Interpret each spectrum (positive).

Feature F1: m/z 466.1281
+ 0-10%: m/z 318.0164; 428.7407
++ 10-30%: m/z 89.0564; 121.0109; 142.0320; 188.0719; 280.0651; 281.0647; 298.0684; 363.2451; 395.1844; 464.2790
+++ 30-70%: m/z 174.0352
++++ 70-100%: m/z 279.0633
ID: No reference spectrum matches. Candidate ion formulas, none certain: C20H24N3O8S+ (55% of fragment height). RT = 254 s

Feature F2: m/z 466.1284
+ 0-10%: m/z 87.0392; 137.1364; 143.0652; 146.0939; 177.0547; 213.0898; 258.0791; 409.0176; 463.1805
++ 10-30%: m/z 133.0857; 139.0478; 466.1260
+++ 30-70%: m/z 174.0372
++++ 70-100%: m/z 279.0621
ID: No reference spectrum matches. Candidate ion formulas, none certain: C20H24N3O8S+ (66% of fragment height). Low-mass fragments fit 133.0857 C6H13O3+. RT = 255 s

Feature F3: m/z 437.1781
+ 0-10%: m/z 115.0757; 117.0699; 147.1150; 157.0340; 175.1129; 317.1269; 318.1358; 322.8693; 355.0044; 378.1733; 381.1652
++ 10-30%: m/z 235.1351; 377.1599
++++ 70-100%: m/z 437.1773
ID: Best ion formula, uncertain: C20H30NaO9+. RT = 264 s

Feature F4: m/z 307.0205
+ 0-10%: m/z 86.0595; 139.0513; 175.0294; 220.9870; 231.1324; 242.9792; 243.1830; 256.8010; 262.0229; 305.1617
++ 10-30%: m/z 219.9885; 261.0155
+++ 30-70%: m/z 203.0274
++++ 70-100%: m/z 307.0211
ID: Ion C13H11N2O3S2+, likely [M+H]+ of C13H10N2O3S2; structure open. Likely class: Carboxylic acids and derivatives. RT = 265 s.
Structure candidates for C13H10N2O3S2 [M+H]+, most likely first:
O=C(O)C1CSC(c2csc(-c3ccccc3O)n2)=N1: 0.22
O=C(O)C1CSC(C=Cc2nc3ccc(O)cc3s2)=N1: 0.03
C=COc1ccc2nc(C3=NC(C(=O)O)CS3)sc2c1: 0.03
not listed: 0.72
Annotated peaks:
307.0211 C13H11N2O3S2+ precursor
262.0229 C12H10N2OS2+•
261.0155 C12H9N2OS2+ loss of CH2O2
219.9885 C10H6NOS2+ loss of C3H5NO2
203.0274 C10H7N2OS+ loss of C3H4O2S

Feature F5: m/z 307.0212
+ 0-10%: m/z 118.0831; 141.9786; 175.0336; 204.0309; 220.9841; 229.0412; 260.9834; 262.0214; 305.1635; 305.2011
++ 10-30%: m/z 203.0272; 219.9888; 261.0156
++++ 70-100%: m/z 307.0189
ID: [M+H]+ of C13H10N2O3S2; best candidate, uncertain: O=C(O)C1CSC(c2csc(-c3ccccc3O)n2)=N1. RT = 266 s.
Structure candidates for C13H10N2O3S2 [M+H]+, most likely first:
O=C(O)C1CSC(c2csc(-c3ccccc3O)n2)=N1: 0.67
not listed: 0.33
Annotated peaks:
307.0189 C13H11N2O3S2+ precursor
261.0156 C12H9N2OS2+ loss of CH2O2
229.0412 C12H9N2OS+ loss of CH2O2S
220.9841 C9H5N2OS2+ loss of C4H6O2
219.9888 C10H6NOS2+ loss of C3H5NO2
203.0272 C10H7N2OS+ loss of C3H4O2S

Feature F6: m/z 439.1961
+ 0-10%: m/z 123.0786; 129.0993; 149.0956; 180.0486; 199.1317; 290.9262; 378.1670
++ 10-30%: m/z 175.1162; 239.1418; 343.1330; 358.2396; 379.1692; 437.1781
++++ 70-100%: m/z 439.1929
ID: Best ion formula, uncertain: C20H32NaO9+. This scan alone may not settle the call. RT = 269 s

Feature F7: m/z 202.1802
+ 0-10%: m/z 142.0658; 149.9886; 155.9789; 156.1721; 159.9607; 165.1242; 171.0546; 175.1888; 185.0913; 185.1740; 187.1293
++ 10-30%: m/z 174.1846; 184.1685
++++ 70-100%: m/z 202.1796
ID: Ion C11H24NO2+, likely [M+H]+ of C11H23NO2; structure open. RT = 270 s.
Annotated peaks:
202.1796 C11H24NO2+ precursor
184.1685 C11H22NO+ loss of H2O
174.1846 C10H24NO+ loss of CO

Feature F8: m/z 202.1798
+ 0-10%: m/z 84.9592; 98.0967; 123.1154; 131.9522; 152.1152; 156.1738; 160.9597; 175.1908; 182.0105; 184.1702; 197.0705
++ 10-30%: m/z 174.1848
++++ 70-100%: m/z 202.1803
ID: Ion C11H24NO2+, likely [M+H]+ of C11H23NO2; structure open. This scan alone may not settle the call. RT = 270 s.
Annotated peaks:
202.1803 C11H24NO2+ precursor
174.1848 C10H24NO+ loss of CO
156.1738 C10H22N+ loss of CH2O2
98.0967 C6H12N+ loss of C5H12O2

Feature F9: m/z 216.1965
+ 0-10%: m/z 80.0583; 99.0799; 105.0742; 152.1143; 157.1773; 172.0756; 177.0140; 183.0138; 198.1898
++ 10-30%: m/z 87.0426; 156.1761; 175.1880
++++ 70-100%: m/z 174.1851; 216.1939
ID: Ion C12H26NO2+, likely [M+H]+ of C12H25NO2; structure open. This scan alone may not settle the call. RT = 279 s.
Structure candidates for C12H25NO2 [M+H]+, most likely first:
CC(=O)NCCCCCCCCCCO (in silico): 0.13
CCCCCCCCN(CCO)C(C)=O (in silico): 0.04
not listed: 0.83
Annotated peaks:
216.1939 C12H26NO2+ precursor
174.1851 C10H24NO+ loss of C2H2O
99.0799 C6H11O+ loss of C6H15NO

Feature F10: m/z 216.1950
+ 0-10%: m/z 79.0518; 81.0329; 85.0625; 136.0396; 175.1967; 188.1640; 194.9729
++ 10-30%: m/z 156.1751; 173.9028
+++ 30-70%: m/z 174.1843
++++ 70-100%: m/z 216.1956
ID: Ion C12H26NO2+, likely [M+H]+ of C12H25NO2; structure open. This scan alone may not settle the call. RT = 279 s.
Structure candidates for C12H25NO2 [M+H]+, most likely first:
CC(=O)NCCCCCCCCCCO (in silico): 0.13
CCCCCCCCN(CCO)C(C)=O (in silico): 0.05
not listed: 0.82
Annotated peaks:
216.1956 C12H26NO2+ precursor
188.1640 C10H22NO2+ loss of C2H4
174.1843 C10H24NO+ loss of C2H2O
156.1751 C10H22N+ loss of C2H4O2
81.0329 C5H5O+ loss of C7H21NO

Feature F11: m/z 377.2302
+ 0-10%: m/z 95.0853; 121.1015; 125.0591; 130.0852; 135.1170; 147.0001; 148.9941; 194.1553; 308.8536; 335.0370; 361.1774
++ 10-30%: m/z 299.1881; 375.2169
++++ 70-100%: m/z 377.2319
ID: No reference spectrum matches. No formula scored well. Low-mass fragments fit 135.1170 C10H15+, 121.1015 C9H13+, 95.0853 C7H11+. RT = 281 s

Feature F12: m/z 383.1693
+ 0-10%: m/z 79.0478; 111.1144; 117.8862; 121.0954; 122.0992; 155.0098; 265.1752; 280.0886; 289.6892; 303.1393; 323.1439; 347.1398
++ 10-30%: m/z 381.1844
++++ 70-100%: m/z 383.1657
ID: Best ion formula, uncertain: C17H28NaO8+. This scan alone may not settle the call. RT = 284 s

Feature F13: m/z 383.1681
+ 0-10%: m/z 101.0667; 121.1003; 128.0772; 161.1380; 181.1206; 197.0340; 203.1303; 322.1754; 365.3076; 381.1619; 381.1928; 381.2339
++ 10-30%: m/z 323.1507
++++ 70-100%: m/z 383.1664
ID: Best ion formula, uncertain: C17H28NaO8+. This scan alone may not settle the call. RT = 285 s

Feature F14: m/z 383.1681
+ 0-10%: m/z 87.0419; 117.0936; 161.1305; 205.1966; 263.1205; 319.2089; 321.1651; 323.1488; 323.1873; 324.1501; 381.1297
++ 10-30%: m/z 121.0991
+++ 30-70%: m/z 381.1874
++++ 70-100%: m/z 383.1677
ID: Best ion formula, uncertain: C17H28NaO8+. This scan alone may not settle the call. RT = 287 s

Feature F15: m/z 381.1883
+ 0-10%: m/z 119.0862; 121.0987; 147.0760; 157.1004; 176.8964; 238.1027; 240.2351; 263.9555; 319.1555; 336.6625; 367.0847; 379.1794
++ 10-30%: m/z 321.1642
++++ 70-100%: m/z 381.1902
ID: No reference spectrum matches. No formula scored well. Low-mass fragments fit 157.1004 C12H13+, 147.0760 C5H11N2O3+. RT = 288 s

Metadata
Organism or sample type: Homo sapiens
Instrument: maXis impact HD
Method: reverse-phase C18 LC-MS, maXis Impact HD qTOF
Material: stool (fecal swab)
Extract: 90% ethanol-water
Title: American Gut Phase 1 - Metabolomics
Accession: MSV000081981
